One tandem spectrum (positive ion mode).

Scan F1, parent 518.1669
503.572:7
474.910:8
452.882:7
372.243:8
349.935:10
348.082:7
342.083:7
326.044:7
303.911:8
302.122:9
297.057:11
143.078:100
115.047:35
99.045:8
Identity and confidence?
[M+H]+ of C23H27N5O7S; a weak lead is piperacillin, CCN1CCN(C(=O)NC(C(=O)NC2C(=O)N3C2SC(C)(C)C3C(=O)O)c2ccccc2)C(=O)C1=O or something close to it. Likely class: Carboxylic acids and derivatives. RT 8.0 min.
Annotated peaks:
- m/z 99.045 C5H7O2+
Possible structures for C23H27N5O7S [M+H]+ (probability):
- 0.56 piperacillin, CCN1CCN(C(=O)NC(C(=O)NC2C(=O)N3C2SC(C)(C)C3C(=O)O)c2ccccc2)C(=O)C1=O
- 0.44 none of these

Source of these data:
Organism: Homo sapiens
Mass spectrometer: micrOTOF-Q II
Preparation in this study: Venous blood extracted with acetonitrile-methanol (1:1); reverse phase C18 LC, electrospray positive mode on a micrOTOF-Q II.
Clinical group: COVID-19 (SARS-CoV-2), hospitalized
Extract: acetonitrile-methanol (1:1)
Method: reverse phase C18, ESI positive, micrOTOF-Q II
Material: blood
Data set: Randomized clinical trial for the treatment of moderate to severe cases of the disease caused by the new coronavirus-2019 with chloroquine and placebo versus chloroquine and colchicine
MassIVE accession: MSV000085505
